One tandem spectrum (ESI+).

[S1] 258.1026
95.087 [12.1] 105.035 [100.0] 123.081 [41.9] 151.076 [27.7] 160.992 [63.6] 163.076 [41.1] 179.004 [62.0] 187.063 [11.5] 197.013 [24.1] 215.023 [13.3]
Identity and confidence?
Fragments with one fitting formula: 95.087 C7H11+. No confident formula. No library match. Retention time: 274 s.

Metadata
Source: Homo sapiens
Mass spectrometer: maXis
Preparation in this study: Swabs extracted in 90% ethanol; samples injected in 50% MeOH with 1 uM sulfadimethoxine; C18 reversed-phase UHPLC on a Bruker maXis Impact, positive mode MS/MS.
Run details: treatment: before probiotic supplement; material: rectal swab; clinical group: pregnant; method: C18 RP-UHPLC, positive, Bruker maXis Impact
Project: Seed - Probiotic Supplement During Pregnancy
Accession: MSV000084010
